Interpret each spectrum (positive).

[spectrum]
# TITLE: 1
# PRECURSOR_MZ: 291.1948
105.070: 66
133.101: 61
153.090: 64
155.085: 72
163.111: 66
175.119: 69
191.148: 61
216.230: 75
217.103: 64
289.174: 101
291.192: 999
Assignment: The ion is C16H28NaO3+. This ion alone may not settle the call. RT = 6.0 min

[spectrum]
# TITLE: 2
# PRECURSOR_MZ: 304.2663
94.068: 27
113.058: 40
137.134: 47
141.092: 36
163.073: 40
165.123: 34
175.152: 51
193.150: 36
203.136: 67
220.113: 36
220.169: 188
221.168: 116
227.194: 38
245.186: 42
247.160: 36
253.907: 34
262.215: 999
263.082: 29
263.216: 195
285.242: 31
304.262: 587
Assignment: Likely formula C20H33NO ([M+H]+, ion C20H34NO+). A better scan would help confirm this. RT = 6.3 min.
Peak formulas, by exact mass: 304.262 = C20H34NO+ precursor; 262.215 = C17H28NO+ loss of C3H6; 220.169 = C14H22NO+ loss of C6H12
Possible structures for C20H33NO [M+H]+ (probability): CCCCCCCC(=O)Nc1c(C(C)C)cccc1C(C)C (in silico) (0.12); something else (0.88)

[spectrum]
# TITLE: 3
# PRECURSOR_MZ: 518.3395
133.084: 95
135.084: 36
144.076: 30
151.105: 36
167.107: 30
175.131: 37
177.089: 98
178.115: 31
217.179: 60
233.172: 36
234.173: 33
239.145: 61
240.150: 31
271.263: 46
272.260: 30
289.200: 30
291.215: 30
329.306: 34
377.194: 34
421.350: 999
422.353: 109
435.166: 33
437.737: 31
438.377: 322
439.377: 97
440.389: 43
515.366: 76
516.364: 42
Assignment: Tentatively CCCCCCCCCCCCCOCCOCCOCCOCCOCCOS(=O)(=O)O or a related isomer (C23H48O9S, [M+NH4]+). RT = 6.9 min.
Peak formulas, by exact mass: 421.350 = C23H49O6+ loss of H3NO3S; 271.263 = C17H35O2+; 217.179 = C12H25O3+; 177.089 = C11H13O2+; 133.084 = C6H13O3+
Possible structures for C23H48O9S [M+NH4]+ (probability): CCCCCCCCCCCCCOCCOCCOCCOCCOCCOS(=O)(=O)O (0.58); something else (0.42)

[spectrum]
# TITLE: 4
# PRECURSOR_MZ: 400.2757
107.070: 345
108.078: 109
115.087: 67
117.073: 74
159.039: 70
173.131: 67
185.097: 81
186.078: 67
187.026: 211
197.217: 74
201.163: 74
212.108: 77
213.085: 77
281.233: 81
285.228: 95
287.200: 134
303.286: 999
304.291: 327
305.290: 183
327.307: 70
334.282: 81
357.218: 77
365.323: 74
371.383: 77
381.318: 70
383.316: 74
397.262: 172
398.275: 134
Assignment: Likely formula C18H38O6S ([M+NH4]+, ion C18H42NO6S+). A better scan would help confirm this. RT = 7.1 min.
Peak formulas, by exact mass: 303.286 = C18H39O3+ loss of H3NO3S; 287.200 = C16H31O2S+ loss of C2H11NO4; 201.163 = C15H21+ loss of C3H21NO6S; 187.026 = C4H11O6S+; 185.097 = C10H17OS+; 173.131 = C13H17+; 117.073 = C6H13S+; 107.070 = C4H11O3+
Possible structures for C18H38O6S [M+NH4]+ (probability): 2-(2-tetradecoxyethoxy)ethyl hydrogen sulfate, CCCCCCCCCCCCCCOCCOCCOS(=O)(=O)O (0.37); something else (0.63)

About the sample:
Species: Homo sapiens
MS platform: maXis
Preparation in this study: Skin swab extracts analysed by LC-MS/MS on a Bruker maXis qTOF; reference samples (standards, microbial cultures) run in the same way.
Sample: material: skin swab
Data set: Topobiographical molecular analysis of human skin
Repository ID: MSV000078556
